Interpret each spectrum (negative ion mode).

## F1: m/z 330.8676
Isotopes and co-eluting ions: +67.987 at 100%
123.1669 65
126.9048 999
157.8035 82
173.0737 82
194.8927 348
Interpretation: Likely inorganic or metal-containing ion. Eluted at 8.4 min. Energy setting: 37.

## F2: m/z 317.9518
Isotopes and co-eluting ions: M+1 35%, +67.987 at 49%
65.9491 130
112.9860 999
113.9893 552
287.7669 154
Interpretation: Likely inorganic or metal-containing ion. Eluted at 8.5 min. Energy setting: 37.

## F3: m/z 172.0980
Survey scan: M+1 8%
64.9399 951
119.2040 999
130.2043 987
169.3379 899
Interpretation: Composition C8H14NO3-; not identified further. This scan alone may not settle the call. Some main peaks are unassigned, so the spectrum may be mixed. Eluted at 8.5 min. Energy setting: 37.

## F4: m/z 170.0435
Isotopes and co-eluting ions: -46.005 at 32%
52.3353 50
102.0562 999 C4H8NO2- (CHNaO2 lost)
125.4383 73
Interpretation: Ion formula probably C5H9NNaO4-. Another ion of the same compound would help confirm this. Eluted at 8.5 min. Energy setting: 37.

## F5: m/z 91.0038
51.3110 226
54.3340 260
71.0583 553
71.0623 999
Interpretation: Ion formula probably C2H3O4-. Some main peaks are unassigned, so the spectrum may be mixed. Eluted at 8.5 min. Energy setting: 37.

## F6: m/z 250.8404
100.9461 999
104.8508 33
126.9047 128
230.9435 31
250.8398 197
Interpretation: Likely inorganic or metal-containing ion. Eluted at 8.8 min. Energy setting: 37.

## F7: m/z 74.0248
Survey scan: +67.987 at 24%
54.9726 666
57.9932 746 CNO2- (CH4 lost)
74.0248 999 C2H4NO2- precursor
Interpretation: Composition C2H4NO2-; not identified further. May be an in-source fragment. Eluted at 8.9 min. Energy setting: 37.

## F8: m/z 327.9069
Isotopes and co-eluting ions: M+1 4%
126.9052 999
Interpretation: Likely inorganic or metal-containing ion. Eluted at 9.1 min. Energy setting: 37.

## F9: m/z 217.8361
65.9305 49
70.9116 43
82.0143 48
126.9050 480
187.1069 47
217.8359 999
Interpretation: Likely inorganic or metal-containing ion. Eluted at 9.1 min. Energy setting: 37.

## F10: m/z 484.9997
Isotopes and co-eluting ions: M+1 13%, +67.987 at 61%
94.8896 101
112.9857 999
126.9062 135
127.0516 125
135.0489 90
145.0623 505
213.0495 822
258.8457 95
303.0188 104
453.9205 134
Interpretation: Not annotated. Eluted at 9.2 min. Energy setting: 37.

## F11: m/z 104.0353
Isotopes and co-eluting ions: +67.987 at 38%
67.1452 372
67.3072 444
74.0249 999 C2H4NO2- (CH2O lost)
Interpretation: Likely formula C3H7NO3 ([M-H]-, ion C3H6NO3-). This scan alone may not settle the call. Eluted at 9.3 min. Energy setting: 37.
Ranked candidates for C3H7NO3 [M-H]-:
SERINE, NC(CO)C(=O)O: 0.43
2,3-dihydroxypropanamide, NC(=O)C(O)CO: 0.20
other: 0.37

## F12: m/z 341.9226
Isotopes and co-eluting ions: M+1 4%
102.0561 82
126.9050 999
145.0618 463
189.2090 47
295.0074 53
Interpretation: Unknown. Eluted at 9.3 min. Energy setting: 37.

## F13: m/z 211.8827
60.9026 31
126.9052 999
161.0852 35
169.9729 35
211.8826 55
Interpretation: Likely inorganic or metal-containing ion. Eluted at 9.3 min. Energy setting: 37.

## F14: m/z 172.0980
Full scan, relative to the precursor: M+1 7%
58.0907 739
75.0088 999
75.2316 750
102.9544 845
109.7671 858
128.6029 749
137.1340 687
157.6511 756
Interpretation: Composition C8H14NO3-; not identified further. Some main peaks are unassigned, so the spectrum may be mixed. Eluted at 9.4 min. Energy setting: 37.

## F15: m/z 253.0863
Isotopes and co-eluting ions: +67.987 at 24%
79.9574 481
106.9809 999 C2H3O3S- (C6H14N2O2 lost)
126.9051 234
153.9271 30
173.8219 37
253.0865 223 C8H17N2O5S- precursor
Interpretation: Ion formula probably C8H17N2O5S-. Eluted at 9.7 min. Energy setting: 37.

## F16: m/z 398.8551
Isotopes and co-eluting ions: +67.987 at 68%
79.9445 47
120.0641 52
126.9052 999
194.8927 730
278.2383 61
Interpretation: Likely inorganic or metal-containing ion. Eluted at 9.7 min. Energy setting: 37.

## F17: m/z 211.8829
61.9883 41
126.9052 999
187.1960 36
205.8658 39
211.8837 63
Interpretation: Likely inorganic or metal-containing ion. Eluted at 10.0 min. Energy setting: 37.

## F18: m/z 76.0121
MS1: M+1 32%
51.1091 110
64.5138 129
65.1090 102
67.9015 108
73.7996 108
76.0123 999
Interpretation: Composition C2H3O3-; not identified further. What was isolated is the M+1 isotope of that ion. Eluted at 10.4 min. Energy setting: 37.

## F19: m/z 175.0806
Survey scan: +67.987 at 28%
55.6425 87
65.0492 98
68.5094 102
102.0561 658
103.0594 999 C5H11S- (C3H4O2 lost)
103.1707 80
158.5419 116
Interpretation: Likely formula C8H16O2S ([M-H]-, ion C8H15O2S-). Eluted at 10.6 min. Energy setting: 37.
Ranked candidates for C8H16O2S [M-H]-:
3-(3-methylbutylsulfanyl)propanoic acid, CC(C)CCSCCC(=O)O: 0.18
3-pentylsulfanylpropanoic acid, CCCCCSCCC(=O)O: 0.15
other: 0.67

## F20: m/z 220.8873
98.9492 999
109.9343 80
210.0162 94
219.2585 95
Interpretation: Likely inorganic or metal-containing ion. Eluted at 11.2 min. Energy setting: 37.

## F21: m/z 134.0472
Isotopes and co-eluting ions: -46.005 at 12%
72.4236 74
78.7918 49
82.6916 52
107.0362 334 C4H3N4- (HCN lost)
120.5701 48
134.0474 999 C5H4N5- precursor
Interpretation: Composition C5H4N5-; not identified further. This scan alone may not settle the call. Eluted at 11.3 min. Energy setting: 37.

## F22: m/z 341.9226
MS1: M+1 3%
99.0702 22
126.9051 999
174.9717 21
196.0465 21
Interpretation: Likely inorganic or metal-containing ion. Eluted at 11.4 min. Energy setting: 37.

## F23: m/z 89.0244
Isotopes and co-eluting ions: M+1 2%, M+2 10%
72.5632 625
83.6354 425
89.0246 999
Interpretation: Ion formula probably C3H5O3-. This scan alone may not settle the call. Some main peaks are unassigned, so the spectrum may be mixed. Eluted at 11.5 min. Energy setting: 37.

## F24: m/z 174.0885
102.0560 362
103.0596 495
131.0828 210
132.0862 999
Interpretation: Ion formula probably C6H12N3O3-. Some main peaks are unassigned, so the spectrum may be mixed. The spectrum may be mixed. Eluted at 12.0 min. Energy setting: 37.

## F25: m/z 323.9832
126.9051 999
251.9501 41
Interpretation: Likely inorganic or metal-containing ion. The spectrum may be mixed. Eluted at 12.1 min. Energy setting: 37.

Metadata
Sample origin: Mus musculus
Mass spectrometer: Thermo Q Exactive Plus Orbitrap
Study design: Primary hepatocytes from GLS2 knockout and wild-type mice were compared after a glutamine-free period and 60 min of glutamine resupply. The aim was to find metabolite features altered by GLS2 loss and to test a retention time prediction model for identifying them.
Preparation in this study: Hepatocytes extracted on dry ice with 80:20 methanol:water, dried, reconstituted in acetonitrile:methanol:water; mixed mode HILICpak VT50 2D column, Q Exactive Plus, negative ESI, full MS 65-975 m/z.
Treatment: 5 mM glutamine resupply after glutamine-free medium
Time: 60 min after glutamine
Material: primary hepatocytes
Genotype: wild type
Project: GLS2KO vs WT mouse hepatocytes
